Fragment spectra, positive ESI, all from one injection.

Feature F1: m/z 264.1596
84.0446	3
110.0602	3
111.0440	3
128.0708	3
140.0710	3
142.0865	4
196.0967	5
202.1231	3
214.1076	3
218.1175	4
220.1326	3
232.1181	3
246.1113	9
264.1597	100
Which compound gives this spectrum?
Tentative composition C15H22NO3+. Confidence 0.89. Retention time: 87 s.
Peak formulas, by exact mass: m/z 264.1597 C15H22NO3+ (precursor); m/z 220.1326 C13H18NO2+ (loss of C2H4O); m/z 218.1175 C13H16NO2+ (loss of C2H6O); m/z 202.1231 C13H16NO+ (loss of C2H6O2); m/z 196.0967 C10H14NO3+ (loss of C5H8); m/z 142.0865 C7H12NO2+ (loss of C8H10O); m/z 140.0710 C7H10NO2+ (loss of C8H12O); m/z 128.0708 C6H10NO2+ (loss of C9H12O); m/z 111.0440 C6H7O2+ (loss of C9H15NO); m/z 110.0602 C6H8NO+ (loss of C9H14O2); m/z 84.0446 C4H6NO+ (loss of C11H16O2)

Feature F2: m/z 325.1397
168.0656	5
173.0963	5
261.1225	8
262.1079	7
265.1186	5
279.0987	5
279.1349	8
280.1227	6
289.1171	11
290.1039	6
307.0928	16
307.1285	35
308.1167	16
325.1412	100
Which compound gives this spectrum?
C15H21N2O6+; most likely C15H20N2O6 as [M+H]+. No structure assigned. Confidence 0.77. Retention time: 87 s.
Peak formulas, by exact mass: m/z 325.1412 C15H21N2O6+ (precursor); m/z 307.1285 C15H19N2O5+ (loss of H2O); m/z 279.1349 C14H19N2O4+ (loss of CH2O2); m/z 279.0987 C13H15N2O5+ (loss of C2H6O); m/z 265.1186 C13H17N2O4+ (loss of C2H4O2); m/z 262.1079 C14H16NO4+ (loss of CH5NO2); m/z 173.0963 C12H13O+ (loss of C3H8N2O5); m/z 168.0656 C8H10NO3+ (loss of C7H11NO3)

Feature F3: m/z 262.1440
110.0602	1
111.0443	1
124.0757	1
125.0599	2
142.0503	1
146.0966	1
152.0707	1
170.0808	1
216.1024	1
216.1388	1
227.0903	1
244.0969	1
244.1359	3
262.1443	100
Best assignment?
The ion is C15H20NO3+. Confidence 0.99. Retention time: 90 s.
Peak formulas, by exact mass: m/z 262.1443 C15H20NO3+ (precursor); m/z 216.1388 C14H18NO+ (loss of CH2O2); m/z 216.1024 C13H14NO2+ (loss of C2H6O); m/z 170.0808 C8H12NO3+ (loss of C7H8); m/z 152.0707 C8H10NO2+ (loss of C7H10O); m/z 146.0966 C10H12N+ (loss of C5H8O3); m/z 142.0503 C6H8NO3+ (loss of C9H12); m/z 125.0599 C7H9O2+ (loss of C8H11NO); m/z 124.0757 C7H10NO+ (loss of C8H10O2); m/z 111.0443 C6H7O2+ (loss of C9H13NO); m/z 110.0602 C6H8NO+ (loss of C9H12O2)

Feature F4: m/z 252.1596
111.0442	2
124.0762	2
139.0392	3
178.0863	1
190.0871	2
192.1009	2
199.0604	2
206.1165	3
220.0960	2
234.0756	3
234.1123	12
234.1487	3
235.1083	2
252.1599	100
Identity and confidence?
The ion is C14H22NO3+. This scan alone may not settle the call. Retention time: 84 s.

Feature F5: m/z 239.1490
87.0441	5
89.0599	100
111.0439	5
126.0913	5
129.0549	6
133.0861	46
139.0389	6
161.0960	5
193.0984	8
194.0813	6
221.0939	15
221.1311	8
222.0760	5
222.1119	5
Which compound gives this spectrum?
Tentative formulas, best first: C10H23O6+ (47% of fragment height). If right, neutral C10H22O6, [M+H]+. If C10H23O6+: main product ions: 133.0861 C6H13O3+, 129.0549 C6H9O3+, 111.0439 C6H7O2+, 89.0599 C4H9O2+, 87.0441 C4H7O2+. Retention time: 86 s.

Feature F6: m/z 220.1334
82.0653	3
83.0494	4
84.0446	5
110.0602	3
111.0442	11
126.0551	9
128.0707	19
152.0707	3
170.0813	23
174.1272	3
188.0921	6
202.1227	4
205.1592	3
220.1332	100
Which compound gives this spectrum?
C13H18NO2+; most likely C13H17NO2 as [M+H]+. No structure assigned. Confidence 0.79. Retention time: 88 s.
Peak formulas, by exact mass: m/z 220.1332 C13H18NO2+ (precursor); m/z 202.1227 C13H16NO+ (loss of H2O); m/z 174.1272 C12H16N+ (loss of CH2O2); m/z 152.0707 C8H10NO2+ (loss of C5H8); m/z 128.0707 C6H10NO2+ (loss of C7H8); m/z 126.0551 C6H8NO2+ (loss of C7H10); m/z 111.0442 C6H7O2+ (loss of C7H11N); m/z 110.0602 C6H8NO+ (loss of C7H10O); m/z 84.0446 C4H6NO+ (loss of C9H12O); m/z 83.0494 C5H7O+ (loss of C8H11NO); m/z 82.0653 C5H8N+ (loss of C8H10O2)

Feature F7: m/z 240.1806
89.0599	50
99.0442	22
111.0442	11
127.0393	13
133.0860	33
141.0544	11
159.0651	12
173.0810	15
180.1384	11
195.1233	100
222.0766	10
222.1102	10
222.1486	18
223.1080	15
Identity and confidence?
C10H26NO5+; most likely C10H22O5 as [M+NH4]+. No structure assigned. Class: Organooxygen compounds. Confidence 0.85. Retention time: 82 s.
Ranked candidates for C10H22O5 [M+NH4]+: 0.43 3,6,9,12-Tetraoxatetradecan-1-ol, CCOCCOCCOCCOCCO; 0.57 other
Peak formulas, by exact mass: m/z 195.1233 C8H19O5+ (loss of C2H7N); m/z 111.0442 C6H7O2+ (loss of C4H19NO3); m/z 99.0442 C5H7O2+ (loss of C5H19NO3); m/z 89.0599 C4H9O2+ (loss of C6H17NO3)

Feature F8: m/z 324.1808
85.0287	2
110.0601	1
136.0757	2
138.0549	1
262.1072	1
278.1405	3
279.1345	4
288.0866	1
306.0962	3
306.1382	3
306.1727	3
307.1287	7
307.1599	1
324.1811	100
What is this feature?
Tentative composition C17H26NO5+. This scan alone may not settle the call. Retention time: 85 s.

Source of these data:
Source given for the study: Ocean Environmental Samples
Instrument: Q Exactive
Method: Q Exactive
Dataset: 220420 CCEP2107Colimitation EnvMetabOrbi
Keywords: Ocean
